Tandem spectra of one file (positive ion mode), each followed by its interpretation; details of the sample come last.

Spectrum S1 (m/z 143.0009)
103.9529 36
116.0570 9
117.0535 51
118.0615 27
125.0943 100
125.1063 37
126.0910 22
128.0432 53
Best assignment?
No formula scored well. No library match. Eluted at 2.0 min. CE 9.

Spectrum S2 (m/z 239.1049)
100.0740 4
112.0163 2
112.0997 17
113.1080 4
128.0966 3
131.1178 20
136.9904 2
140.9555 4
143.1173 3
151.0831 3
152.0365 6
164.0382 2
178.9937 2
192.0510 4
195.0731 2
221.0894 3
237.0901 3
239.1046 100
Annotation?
Tentatively 4-(2-Hydroxyethyl)-1-piperazineethanesulfonic acid, O=S(=O)(O)CCN1CCN(CCO)CC1 (C8H18N2O4S, [M+H]+). The call may need more than this one scan. Confidence 0.55. Eluted at 2.1 min. CE 17.
Peak assignments: m/z 239.1046 precursor | m/z 152.0365 C4H10NO3S+ loss of C4H9NO | m/z 143.1173 C7H15N2O+ loss of CH4O3S | m/z 136.9904 C3H5O4S+ loss of C5H14N2 | m/z 131.1178 C6H15N2O+ loss of C2H4O3S
Candidates for C8H18N2O4S [M+H]+, with the chance of each: 55% 4-(2-Hydroxyethyl)-1-piperazineethanesulfonic acid, O=S(=O)(O)CCN1CCN(CCO)CC1 | 45% none of these

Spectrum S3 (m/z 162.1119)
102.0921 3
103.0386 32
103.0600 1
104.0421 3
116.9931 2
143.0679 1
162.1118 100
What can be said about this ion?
Composition C7H16NO3+; not identified further. A better scan would help confirm this. Confidence 0.98. Eluted at 2.1 min. CE 10.5.
Peak assignments: m/z 162.1118 precursor | m/z 103.0386 C4H7O3+ loss of C3H9N

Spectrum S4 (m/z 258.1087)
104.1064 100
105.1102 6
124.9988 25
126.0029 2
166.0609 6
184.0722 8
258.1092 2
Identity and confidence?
Formula candidates: C8H21NO6P+ (score 0.72, explains 73%); C10H21KNO4+ (score 0.18, explains 68%). Under C8H21NO6P+: fragments: 184.0722 C5H15NO4P+, 166.0609 C5H13NO3P+, 124.9988 C2H6O4P+, 104.1064 C5H14NO+. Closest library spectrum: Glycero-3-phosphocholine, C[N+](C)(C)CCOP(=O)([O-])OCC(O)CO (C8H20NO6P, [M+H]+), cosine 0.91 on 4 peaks; too weak to name it. Eluted at 2.1 min. CE 18.

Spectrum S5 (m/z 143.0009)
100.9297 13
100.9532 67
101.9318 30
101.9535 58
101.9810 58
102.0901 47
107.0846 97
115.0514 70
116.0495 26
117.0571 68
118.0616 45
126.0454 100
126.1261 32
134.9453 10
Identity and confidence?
Neutral losses: C3H6 to 100.9532. No formula scored well. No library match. Eluted at 2.2 min. CE 9.

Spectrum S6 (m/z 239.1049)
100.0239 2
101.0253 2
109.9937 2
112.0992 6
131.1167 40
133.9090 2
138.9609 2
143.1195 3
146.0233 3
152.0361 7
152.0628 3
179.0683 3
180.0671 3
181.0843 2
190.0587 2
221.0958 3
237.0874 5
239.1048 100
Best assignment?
Tentatively 4-(2-Hydroxyethyl)-1-piperazineethanesulfonic acid, O=S(=O)(O)CCN1CCN(CCO)CC1 (C8H18N2O4S, [M+H]+). A better scan would help confirm this. Confidence 0.54. Eluted at 2.2 min. CE 17.
Peak assignments: m/z 239.1048 precursor | m/z 180.0671 C6H14NO3S+ loss of C2H5NO | m/z 152.0361 C4H10NO3S+ loss of C4H9NO | m/z 131.1167 C6H15N2O+ loss of C2H4O3S
Candidates for C8H18N2O4S [M+H]+, with the chance of each: 54% 4-(2-Hydroxyethyl)-1-piperazineethanesulfonic acid, O=S(=O)(O)CCN1CCN(CCO)CC1 | 46% none of these

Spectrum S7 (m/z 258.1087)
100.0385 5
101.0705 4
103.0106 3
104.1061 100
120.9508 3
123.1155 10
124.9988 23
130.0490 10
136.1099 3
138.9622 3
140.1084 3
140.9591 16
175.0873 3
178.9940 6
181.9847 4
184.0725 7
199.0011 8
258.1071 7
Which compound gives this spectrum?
Composition C8H21NO6P+; not identified further. Likely class: Glycerophospholipids. A better scan would help confirm this. Confidence 0.98. Eluted at 2.3 min. CE 18.
Peak assignments: m/z 258.1071 precursor | m/z 184.0725 C5H15NO4P+ loss of C3H6O2 | m/z 130.0490 C5H8NO3+ loss of C3H13O3P | m/z 124.9988 C2H6O4P+ loss of C6H15NO2 | m/z 104.1061 C5H14NO+ loss of C3H7O5P | m/z 100.0385 C4H6NO2+ loss of C4H15O4P

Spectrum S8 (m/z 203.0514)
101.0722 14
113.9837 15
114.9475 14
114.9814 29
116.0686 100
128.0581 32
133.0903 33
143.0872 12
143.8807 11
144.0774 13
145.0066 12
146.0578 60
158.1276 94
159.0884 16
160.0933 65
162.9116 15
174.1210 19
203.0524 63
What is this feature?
No formula scored well. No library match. Eluted at 2.3 min. CE 14.

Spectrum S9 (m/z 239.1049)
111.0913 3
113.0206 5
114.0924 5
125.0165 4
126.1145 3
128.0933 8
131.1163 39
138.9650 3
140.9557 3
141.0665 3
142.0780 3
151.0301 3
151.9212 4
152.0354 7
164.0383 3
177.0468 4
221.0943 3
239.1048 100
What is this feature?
Tentatively 4-(2-Hydroxyethyl)-1-piperazineethanesulfonic acid, O=S(=O)(O)CCN1CCN(CCO)CC1 (C8H18N2O4S, [M+H]+). Likely class: Diazinanes. Confidence 0.58. Eluted at 2.4 min. CE 17.
Peak assignments: m/z 239.1048 precursor | m/z 221.0943 C8H17N2O3S+ loss of H2O | m/z 131.1163 C6H15N2O+ loss of C2H4O3S | m/z 125.0165 C5H5N2S+ loss of C3H14O4 | m/z 111.0913 C6H11N2+ loss of C2H8O4S
Candidates for C8H18N2O4S [M+H]+, with the chance of each: 58% 4-(2-Hydroxyethyl)-1-piperazineethanesulfonic acid, O=S(=O)(O)CCN1CCN(CCO)CC1 | 42% none of these

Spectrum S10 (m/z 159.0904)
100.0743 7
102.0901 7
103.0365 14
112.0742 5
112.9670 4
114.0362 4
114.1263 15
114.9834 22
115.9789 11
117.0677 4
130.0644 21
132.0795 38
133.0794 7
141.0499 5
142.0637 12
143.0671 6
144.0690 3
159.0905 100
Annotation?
Ion formula probably C10H11N2+. The call may need more than this one scan. Eluted at 2.4 min. CE 10.

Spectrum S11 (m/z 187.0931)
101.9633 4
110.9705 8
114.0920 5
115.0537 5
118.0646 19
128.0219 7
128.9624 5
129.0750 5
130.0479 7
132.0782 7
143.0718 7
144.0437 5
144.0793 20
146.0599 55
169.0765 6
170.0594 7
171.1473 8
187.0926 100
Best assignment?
Low-mass fragments fit 118.0646 C8H8N+. No formula scored well. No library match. Eluted at 2.5 min. CE 12.5.

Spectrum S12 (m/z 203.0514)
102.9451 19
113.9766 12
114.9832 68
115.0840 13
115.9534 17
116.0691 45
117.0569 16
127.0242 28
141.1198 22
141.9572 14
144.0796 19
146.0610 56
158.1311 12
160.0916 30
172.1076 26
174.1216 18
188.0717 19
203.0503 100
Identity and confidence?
No formula scored well. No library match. Eluted at 2.5 min. CE 14.

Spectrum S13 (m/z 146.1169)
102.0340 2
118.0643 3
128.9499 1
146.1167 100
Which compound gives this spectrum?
Composition C7H16NO2+; not identified further. Eluted at 2.5 min. CE 9.

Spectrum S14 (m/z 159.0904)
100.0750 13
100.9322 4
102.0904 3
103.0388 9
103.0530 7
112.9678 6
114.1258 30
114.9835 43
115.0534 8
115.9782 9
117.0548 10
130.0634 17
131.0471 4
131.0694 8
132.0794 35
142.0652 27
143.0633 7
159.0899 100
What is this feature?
Neutral losses: HCN to 132.0794. Low-mass fragments fit 115.0534 C9H7+, 103.0388 C4H7O3+. No formula scored well. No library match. Eluted at 2.6 min. CE 10.

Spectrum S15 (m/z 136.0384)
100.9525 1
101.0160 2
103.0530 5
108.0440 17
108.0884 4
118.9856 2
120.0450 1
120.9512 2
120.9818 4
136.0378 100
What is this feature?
Ion C7H6NO2+, likely [M+H]+ of C7H5NO2; structure open. Eluted at 2.6 min. CE 8.

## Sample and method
Sample origin: Homo sapiens
MS platform: Agilent 6550 QTOF
This injection: method: RPLC positive mode; material: follicular fluid; fertility status: Control; sample source: Follicular fluid
Study: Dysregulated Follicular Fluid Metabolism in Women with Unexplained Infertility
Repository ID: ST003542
